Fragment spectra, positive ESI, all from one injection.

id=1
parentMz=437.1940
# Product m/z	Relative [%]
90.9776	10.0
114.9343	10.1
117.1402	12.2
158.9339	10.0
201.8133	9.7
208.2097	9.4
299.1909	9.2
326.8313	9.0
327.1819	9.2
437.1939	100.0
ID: Ion formula probably C24H30NaO6+. This ion alone may not settle the call. tR 21.8 min. Energy setting: 25.

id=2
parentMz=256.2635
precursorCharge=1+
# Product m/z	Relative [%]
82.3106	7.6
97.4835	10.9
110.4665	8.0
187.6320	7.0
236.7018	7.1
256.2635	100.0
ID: Ion formula probably C16H34NO+. This ion alone may not settle the call. tR 21.9 min. Energy setting: 25.

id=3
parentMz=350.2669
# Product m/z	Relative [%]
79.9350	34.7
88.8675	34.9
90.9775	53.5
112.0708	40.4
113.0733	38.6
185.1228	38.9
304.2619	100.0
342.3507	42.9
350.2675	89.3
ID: Ion formula probably C19H37NNaO3+. A better scan would help confirm this. Some main peaks are unassigned, so the spectrum may be mixed. tR 21.9 min. Energy setting: 25.

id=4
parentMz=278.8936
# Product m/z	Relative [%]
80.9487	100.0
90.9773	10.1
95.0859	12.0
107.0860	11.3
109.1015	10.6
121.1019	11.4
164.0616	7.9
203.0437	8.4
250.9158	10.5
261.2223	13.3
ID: Reads as inorganic or metal-containing ion. A better scan would help confirm this. The spectrum may be mixed. tR 21.9 min. Energy setting: 25.

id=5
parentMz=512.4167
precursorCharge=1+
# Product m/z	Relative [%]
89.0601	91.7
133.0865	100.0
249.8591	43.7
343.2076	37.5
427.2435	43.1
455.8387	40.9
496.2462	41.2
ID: Composition C26H58NO8+; not identified further. A better scan would help confirm this. Some main peaks are unassigned, so the spectrum may be mixed. tR 22.0 min. Energy setting: 25.

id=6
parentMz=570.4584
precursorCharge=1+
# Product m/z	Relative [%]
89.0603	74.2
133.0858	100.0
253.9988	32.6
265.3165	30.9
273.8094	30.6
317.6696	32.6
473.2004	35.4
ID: C29H64NO9+; most likely C29H60O9 as [M+NH4]+. No structure assigned. A better scan would help confirm this. tR 22.0 min. Energy setting: 25.
Ranked candidates for C29H60O9 [M+NH4]+: CCCCCCCCCCCCCOCCOCCOCCOCCOCCOCCOCCOCCO, p=0.30; CCCCCCCCCCCC(C)OCCOCCOCCOCCOCCOCCOCCOCCO, p=0.04; CC(C)CCCCCCCCCCOCCOCCOCCOCCOCCOCCOCCOCCO, p=0.03; other, p=0.63
Fragment ions: 133.0858 C6H13O3+; 89.0603 C4H9O2+

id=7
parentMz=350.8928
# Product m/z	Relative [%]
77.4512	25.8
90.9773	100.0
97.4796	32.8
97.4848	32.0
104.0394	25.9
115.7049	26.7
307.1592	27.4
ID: Reads as inorganic or metal-containing ion. A better scan would help confirm this. tR 22.1 min. Energy setting: 25.

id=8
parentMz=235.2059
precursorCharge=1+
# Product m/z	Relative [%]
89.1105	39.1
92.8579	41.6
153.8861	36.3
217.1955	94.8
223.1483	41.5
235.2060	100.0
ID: Ion formula probably C16H27O+. tR 22.0 min. Energy setting: 25.

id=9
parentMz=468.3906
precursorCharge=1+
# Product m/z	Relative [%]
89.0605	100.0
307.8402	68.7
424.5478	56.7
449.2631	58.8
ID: Ion formula probably C24H54NO7+. A better scan would help confirm this. Some main peaks are unassigned, so the spectrum may be mixed. tR 21.9 min. Energy setting: 25.

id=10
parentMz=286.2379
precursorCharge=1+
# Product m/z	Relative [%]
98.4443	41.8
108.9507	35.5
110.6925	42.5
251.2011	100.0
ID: Composition C16H32NO3+; not identified further. A better scan would help confirm this. Some main peaks are unassigned, so the spectrum may be mixed. tR 21.7 min. Energy setting: 25.

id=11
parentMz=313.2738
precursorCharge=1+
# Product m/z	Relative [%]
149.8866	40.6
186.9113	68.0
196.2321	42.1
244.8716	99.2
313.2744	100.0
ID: Ion formula probably C19H37O3+. A better scan would help confirm this. Some main peaks are unassigned, so the spectrum may be mixed. The spectrum may be mixed. tR 21.7 min. Energy setting: 25.

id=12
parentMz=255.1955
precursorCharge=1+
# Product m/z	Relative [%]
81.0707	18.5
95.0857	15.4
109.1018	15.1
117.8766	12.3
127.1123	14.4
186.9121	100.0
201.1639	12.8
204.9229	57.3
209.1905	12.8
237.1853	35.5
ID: Composition C15H27O3+; not identified further. This ion alone may not settle the call. Some main peaks are unassigned, so the spectrum may be mixed. The spectrum may be mixed. tR 21.8 min. Energy setting: 25.

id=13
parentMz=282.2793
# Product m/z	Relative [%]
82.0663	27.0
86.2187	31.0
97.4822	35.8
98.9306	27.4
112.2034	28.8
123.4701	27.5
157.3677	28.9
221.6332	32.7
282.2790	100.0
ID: Ion formula probably C18H36NO+. A better scan would help confirm this. Some main peaks are unassigned, so the spectrum may be mixed. tR 21.8 min. Energy setting: 25.

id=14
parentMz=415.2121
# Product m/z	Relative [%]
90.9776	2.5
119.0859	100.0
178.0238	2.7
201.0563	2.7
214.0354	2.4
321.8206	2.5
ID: Ion formula probably C24H31O6+. tR 21.8 min. Energy setting: 25.
Ranked candidates: Schizandrin, COc1cc2c(c(OC)c1OC)-c1c(cc(OC)c(OC)c1OC)CC(C)(O)C(C)C2 as [M+H-H2O]+, p=0.47; Dimethyldibenzylidene sorbitol, Cc1ccc(C2OC3COC(c4ccc(C)c(C)c4)OC3C(C(O)CO)O2)cc1C as [M+H]+, p=0.06; other, p=0.47
Fragment ions: 119.0859 C9H11+

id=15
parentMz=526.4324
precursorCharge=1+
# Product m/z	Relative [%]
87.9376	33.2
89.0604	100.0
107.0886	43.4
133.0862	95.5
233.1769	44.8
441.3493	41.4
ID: C27H60NO8+; most likely C27H56O8 as [M+NH4]+. No structure assigned. Class: Organooxygen compounds. A better scan would help confirm this. tR 22.1 min. Energy setting: 25.
Ranked candidates for C27H56O8 [M+NH4]+: CCCCCCCCCCCCCOCCOCCOCCOCCOCCOCCOCCO, p=0.17; CCCCCCCCCCCC(C)OCCOCCOCCOCCOCCOCCOCCO (in silico), p=0.09; other, p=0.74
Fragment ions: 233.1769 C12H25O4+

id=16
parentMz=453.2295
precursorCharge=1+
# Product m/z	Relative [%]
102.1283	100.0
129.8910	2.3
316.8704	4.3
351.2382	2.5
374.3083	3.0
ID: Low-mass fragments fit 102.1283 C6H16N+. No confident formula. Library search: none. tR 21.9 min. Energy setting: 25.

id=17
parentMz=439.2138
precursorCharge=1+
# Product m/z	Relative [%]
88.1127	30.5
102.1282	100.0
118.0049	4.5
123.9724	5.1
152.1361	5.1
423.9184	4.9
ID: Low-mass fragments fit 102.1282 C6H16N+, 88.1127 C5H14N+. No confident formula. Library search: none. tR 22.1 min. Energy setting: 25.

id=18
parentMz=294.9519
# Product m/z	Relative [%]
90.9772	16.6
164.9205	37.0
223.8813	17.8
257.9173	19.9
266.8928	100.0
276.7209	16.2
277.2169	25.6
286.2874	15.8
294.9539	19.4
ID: Reads as inorganic or metal-containing ion. A better scan would help confirm this. The spectrum may be mixed. tR 22.0 min. Energy setting: 25.

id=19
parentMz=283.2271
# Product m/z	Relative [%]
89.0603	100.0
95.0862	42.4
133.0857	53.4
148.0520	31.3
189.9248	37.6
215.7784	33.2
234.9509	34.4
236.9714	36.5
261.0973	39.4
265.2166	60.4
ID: Ion formula probably C17H31O3+. The spectrum may be mixed. tR 21.9 min. Energy setting: 25.
Ranked candidates for C17H30O3 [M+H]+: 5-hydroxy-3,4-dimethyl-5-undecylfuran-2-one, CCCCCCCCCCCC1(O)OC(=O)C(C)=C1C, p=0.09; other, p=0.91
Fragment ions: 265.2166 C17H29O2+ (loss of H2O); 95.0862 C7H11+

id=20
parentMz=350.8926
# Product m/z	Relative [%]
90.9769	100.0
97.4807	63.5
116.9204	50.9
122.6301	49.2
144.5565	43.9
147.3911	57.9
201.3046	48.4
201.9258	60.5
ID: Reads as inorganic or metal-containing ion. A better scan would help confirm this. tR 21.8 min. Energy setting: 25.

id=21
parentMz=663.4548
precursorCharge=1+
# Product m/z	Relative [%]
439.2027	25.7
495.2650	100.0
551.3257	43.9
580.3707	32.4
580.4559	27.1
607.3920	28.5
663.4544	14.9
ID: Composition C42H64O4P+; not identified further. A better scan would help confirm this. tR 22.1 min. Energy setting: 25.

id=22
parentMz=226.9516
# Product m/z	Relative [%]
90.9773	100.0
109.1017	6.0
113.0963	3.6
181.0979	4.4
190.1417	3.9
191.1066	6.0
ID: Likely salt cluster ion: C3HO4F3Na3+. tR 22.0 min. Energy setting: 25.

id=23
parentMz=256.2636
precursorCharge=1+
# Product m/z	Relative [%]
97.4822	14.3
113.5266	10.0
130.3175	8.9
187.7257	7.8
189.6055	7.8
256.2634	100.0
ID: Ion formula probably C16H34NO+. This ion alone may not settle the call. The spectrum may be mixed. tR 22.1 min. Energy setting: 25.

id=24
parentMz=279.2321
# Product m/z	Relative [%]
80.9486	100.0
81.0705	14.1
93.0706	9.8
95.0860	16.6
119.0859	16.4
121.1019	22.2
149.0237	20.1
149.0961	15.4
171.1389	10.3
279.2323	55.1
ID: Composition C18H31O2+; not identified further. The spectrum may be mixed. tR 22.1 min. Energy setting: 25.

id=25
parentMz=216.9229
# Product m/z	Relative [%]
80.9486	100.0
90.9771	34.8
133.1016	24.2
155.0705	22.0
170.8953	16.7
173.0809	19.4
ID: Likely salt cluster ion: C2H2O4ClNa4+. The spectrum may be mixed. tR 21.8 min. Energy setting: 25.

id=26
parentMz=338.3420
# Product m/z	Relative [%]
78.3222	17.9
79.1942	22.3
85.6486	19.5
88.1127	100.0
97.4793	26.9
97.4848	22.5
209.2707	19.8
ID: Composition C22H44NO+; not identified further. A better scan would help confirm this. The spectrum may be mixed. tR 22.1 min. Energy setting: 25.

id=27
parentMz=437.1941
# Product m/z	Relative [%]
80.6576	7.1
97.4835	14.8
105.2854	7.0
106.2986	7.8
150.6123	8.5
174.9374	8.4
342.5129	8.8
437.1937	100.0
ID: Ion formula probably C24H30NaO6+. This ion alone may not settle the call. tR 22.0 min. Energy setting: 25.

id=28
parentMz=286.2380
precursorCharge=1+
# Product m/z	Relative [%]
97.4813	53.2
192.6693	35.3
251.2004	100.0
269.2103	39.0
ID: Composition C16H32NO3+; not identified further. A better scan would help confirm this. tR 22.0 min. Energy setting: 25.

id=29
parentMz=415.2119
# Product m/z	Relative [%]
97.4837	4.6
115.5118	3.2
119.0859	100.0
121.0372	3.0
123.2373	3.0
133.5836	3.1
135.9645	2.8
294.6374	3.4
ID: Ion formula probably C24H31O6+. A better scan would help confirm this. tR 21.9 min. Energy setting: 25.
Ranked candidates: Schizandrin, COc1cc2c(c(OC)c1OC)-c1c(cc(OC)c(OC)c1OC)CC(C)(O)C(C)C2 as [M+H-H2O]+, p=0.34; Dimethyldibenzylidene sorbitol, Cc1ccc(C2OC3COC(c4ccc(C)c(C)c4)OC3C(C(O)CO)O2)cc1C as [M+H]+, p=0.05; other, p=0.61
Fragment ions: 119.0859 C9H11+

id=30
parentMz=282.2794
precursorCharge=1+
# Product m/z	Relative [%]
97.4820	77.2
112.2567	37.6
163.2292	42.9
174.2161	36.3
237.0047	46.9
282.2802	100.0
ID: Composition C18H36NO+; not identified further. A better scan would help confirm this. Some main peaks are unassigned, so the spectrum may be mixed. tR 21.9 min. Energy setting: 25.

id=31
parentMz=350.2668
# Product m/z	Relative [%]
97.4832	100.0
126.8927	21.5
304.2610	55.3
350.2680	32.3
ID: Ion formula probably C19H37NNaO3+. A better scan would help confirm this. Some main peaks are unassigned, so the spectrum may be mixed. tR 22.0 min. Energy setting: 25.

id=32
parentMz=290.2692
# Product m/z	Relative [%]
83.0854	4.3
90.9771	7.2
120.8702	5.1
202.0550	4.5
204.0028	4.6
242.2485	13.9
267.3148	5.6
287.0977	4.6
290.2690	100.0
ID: Ion formula probably C16H36NO3+. tR 21.7 min. Energy setting: 25.

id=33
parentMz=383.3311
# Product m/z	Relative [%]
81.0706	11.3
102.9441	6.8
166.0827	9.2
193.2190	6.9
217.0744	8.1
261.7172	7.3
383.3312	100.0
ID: Ion formula probably C27H43O+. tR 21.8 min. Energy setting: 25.

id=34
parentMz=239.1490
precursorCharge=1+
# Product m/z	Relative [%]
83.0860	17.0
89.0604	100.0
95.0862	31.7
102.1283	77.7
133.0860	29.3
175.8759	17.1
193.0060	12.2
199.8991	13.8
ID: [M+H]+ of C10H22O6; best candidate, uncertain: pentaethylene glycol, OCCOCCOCCOCCOCCO. The spectrum may be mixed. tR 21.8 min. Energy setting: 25.
Ranked candidates for C10H22O6 [M+H]+: pentaethylene glycol, OCCOCCOCCOCCOCCO, p=0.51; other, p=0.49
Fragment ions: 133.0860 C6H13O3+; 95.0862 C7H11+; 89.0604 C4H9O2+; 83.0860 C6H11+

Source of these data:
Source: Homo sapiens
Mass spectrometer: Thermo Q Exactive Orbitrap
Genotype: STBD1 knockdown (shSTBD1)
Material: renal cancer cells
Method: positive ion mode
Extract: methanol-chloroform lipid extraction
Strain: RCC4
Medium: DMEM with 10% fetal bovine serum
Dataset: Targeted Lipidomic Profiling of STBD1 Knockdown in Clear Cell Renal Carcinoma Cells
Accession: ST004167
